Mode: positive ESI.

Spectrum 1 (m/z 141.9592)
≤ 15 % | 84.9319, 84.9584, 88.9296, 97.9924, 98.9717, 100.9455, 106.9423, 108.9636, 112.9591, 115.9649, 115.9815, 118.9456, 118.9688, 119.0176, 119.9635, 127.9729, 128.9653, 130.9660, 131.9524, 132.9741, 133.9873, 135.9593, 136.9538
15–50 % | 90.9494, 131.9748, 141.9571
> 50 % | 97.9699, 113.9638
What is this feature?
Reads as inorganic or metal-containing ion. Estimated probability 0.80. Retention time: 806 s.

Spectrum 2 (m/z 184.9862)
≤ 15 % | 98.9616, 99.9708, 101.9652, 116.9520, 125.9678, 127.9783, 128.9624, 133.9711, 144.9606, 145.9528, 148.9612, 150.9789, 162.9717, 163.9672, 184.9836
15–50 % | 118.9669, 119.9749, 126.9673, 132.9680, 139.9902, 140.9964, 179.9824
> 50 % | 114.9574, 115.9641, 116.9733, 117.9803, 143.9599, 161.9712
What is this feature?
Reads as inorganic or metal-containing ion. Estimated probability 0.80. Retention time: 799 s.

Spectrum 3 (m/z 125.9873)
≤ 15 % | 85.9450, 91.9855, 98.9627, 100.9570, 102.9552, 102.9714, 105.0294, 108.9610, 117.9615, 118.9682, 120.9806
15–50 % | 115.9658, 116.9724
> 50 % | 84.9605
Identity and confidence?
Reads as inorganic or metal-containing ion. Estimated probability 0.80. Retention time: 803 s.

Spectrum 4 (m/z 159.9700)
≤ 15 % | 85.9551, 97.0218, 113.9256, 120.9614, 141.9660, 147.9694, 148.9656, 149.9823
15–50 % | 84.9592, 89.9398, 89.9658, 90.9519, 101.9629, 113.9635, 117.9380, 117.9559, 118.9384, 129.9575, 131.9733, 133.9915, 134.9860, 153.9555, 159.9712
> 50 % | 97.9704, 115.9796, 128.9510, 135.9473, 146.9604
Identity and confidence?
Reads as inorganic or metal-containing ion. Estimated probability 0.65. Retention time: 807 s.

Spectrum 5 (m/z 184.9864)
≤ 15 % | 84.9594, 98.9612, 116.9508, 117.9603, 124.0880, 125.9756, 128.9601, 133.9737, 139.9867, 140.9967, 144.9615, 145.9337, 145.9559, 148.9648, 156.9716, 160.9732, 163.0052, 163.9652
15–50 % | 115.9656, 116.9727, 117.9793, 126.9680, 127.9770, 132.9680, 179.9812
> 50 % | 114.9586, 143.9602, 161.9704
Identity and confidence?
Reads as inorganic or metal-containing ion. Estimated probability 0.80. Retention time: 800 s.

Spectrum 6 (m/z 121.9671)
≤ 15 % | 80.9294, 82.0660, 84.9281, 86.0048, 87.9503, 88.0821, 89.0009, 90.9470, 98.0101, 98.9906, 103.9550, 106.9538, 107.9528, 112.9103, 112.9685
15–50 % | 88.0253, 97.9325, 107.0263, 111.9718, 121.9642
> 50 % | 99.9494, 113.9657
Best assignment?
Reads as inorganic or metal-containing ion. Estimated probability 0.65. Retention time: 802 s.

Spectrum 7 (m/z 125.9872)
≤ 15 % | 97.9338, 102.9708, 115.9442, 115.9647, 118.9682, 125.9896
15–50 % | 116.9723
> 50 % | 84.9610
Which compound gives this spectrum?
Reads as inorganic or metal-containing ion. Estimated probability 0.80. Retention time: 806 s.

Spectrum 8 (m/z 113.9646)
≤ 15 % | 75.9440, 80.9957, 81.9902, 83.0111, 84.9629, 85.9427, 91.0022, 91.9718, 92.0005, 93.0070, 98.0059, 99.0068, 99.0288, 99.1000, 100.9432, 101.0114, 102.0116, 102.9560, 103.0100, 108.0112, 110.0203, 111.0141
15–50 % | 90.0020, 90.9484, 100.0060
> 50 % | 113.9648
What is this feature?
Reads as inorganic or metal-containing ion. A better scan would help confirm this. Estimated probability 0.74. Retention time: 804 s.

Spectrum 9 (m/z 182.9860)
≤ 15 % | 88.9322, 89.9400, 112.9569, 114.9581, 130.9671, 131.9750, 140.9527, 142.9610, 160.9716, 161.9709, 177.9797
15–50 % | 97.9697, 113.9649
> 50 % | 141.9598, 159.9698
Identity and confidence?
Reads as inorganic or metal-containing ion. Estimated probability 0.80. Retention time: 808 s.

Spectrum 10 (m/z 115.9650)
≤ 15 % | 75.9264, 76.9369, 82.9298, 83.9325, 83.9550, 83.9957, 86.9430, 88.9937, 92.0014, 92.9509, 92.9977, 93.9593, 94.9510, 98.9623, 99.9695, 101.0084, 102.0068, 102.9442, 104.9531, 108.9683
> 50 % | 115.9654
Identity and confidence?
Reads as inorganic or metal-containing ion. Estimated probability 0.65. Retention time: 799 s.

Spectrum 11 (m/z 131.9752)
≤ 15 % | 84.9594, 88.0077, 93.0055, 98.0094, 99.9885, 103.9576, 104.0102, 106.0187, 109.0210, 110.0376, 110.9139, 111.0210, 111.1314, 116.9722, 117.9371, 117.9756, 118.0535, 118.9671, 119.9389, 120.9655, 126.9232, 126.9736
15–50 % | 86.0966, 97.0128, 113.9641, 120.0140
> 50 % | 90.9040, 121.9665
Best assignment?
Reads as inorganic or metal-containing ion. A better scan would help confirm this. Estimated probability 0.78. Retention time: 807 s.

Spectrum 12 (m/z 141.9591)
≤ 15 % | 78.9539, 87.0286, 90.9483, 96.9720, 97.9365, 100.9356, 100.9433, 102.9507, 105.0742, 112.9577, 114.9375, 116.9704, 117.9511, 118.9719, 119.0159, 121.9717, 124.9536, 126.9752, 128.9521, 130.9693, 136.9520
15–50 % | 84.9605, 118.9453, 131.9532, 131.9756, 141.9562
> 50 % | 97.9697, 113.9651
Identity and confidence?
Reads as inorganic or metal-containing ion. Estimated probability 0.80. Retention time: 805 s.

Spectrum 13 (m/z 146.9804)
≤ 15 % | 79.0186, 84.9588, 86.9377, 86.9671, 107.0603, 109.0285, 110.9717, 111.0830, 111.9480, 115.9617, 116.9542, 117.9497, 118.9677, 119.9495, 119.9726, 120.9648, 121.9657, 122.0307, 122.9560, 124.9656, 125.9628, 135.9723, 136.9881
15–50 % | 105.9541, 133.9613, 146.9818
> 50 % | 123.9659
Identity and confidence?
Reads as inorganic or metal-containing ion. Estimated probability 0.80. Retention time: 802 s.

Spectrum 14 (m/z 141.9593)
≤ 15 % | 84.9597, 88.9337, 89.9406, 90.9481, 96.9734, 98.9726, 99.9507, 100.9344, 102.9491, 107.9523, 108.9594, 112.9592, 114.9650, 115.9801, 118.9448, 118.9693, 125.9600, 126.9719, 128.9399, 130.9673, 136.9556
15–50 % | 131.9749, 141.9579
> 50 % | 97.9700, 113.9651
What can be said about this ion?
Reads as inorganic or metal-containing ion. Estimated probability 0.80. Retention time: 809 s.

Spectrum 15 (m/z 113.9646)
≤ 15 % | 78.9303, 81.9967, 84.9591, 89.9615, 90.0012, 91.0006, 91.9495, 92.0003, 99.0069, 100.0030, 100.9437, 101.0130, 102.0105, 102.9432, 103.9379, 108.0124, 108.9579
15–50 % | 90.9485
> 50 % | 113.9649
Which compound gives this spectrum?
Reads as inorganic or metal-containing ion. Estimated probability 0.80. Retention time: 807 s.

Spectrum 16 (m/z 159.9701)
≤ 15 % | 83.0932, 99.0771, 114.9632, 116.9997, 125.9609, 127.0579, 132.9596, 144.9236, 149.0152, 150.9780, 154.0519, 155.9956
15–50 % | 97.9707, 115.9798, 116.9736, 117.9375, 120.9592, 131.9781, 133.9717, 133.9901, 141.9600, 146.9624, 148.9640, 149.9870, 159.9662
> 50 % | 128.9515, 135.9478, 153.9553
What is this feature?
Reads as inorganic or metal-containing ion. Estimated probability 0.65. Retention time: 806 s.

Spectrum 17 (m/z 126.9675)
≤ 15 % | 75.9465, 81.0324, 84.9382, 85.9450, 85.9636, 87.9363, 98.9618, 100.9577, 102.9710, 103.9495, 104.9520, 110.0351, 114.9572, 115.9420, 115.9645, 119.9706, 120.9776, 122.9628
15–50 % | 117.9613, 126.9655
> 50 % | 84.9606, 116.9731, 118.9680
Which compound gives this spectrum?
Reads as inorganic or metal-containing ion. Estimated probability 0.80. Retention time: 801 s.

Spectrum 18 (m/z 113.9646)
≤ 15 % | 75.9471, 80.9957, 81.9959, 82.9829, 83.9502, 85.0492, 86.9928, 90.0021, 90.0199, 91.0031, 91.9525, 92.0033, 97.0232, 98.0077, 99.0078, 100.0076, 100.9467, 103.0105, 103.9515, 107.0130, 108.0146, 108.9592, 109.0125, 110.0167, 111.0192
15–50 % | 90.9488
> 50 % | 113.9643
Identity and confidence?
Reads as inorganic or metal-containing ion. A better scan would help confirm this. Estimated probability 0.76. Retention time: 805 s.

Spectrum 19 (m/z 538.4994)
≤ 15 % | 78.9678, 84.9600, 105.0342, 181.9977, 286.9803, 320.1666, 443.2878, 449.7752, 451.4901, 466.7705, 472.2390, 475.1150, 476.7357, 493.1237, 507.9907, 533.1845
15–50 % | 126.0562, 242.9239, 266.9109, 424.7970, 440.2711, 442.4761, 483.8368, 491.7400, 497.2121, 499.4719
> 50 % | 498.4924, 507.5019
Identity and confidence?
Fragments with one fitting formula: 126.0562 C6H8NO2+. Retention time: 808 s.

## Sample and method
Organism or sample type: Mus musculus
MS platform: maXis 4G
Preparation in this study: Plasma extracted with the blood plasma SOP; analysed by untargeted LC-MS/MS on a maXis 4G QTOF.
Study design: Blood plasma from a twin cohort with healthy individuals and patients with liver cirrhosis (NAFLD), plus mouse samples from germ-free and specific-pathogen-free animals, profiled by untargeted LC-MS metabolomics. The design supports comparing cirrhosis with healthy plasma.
Group: specific-pathogen-free mouse
Study: Nobel twin study blood plasma
Accession: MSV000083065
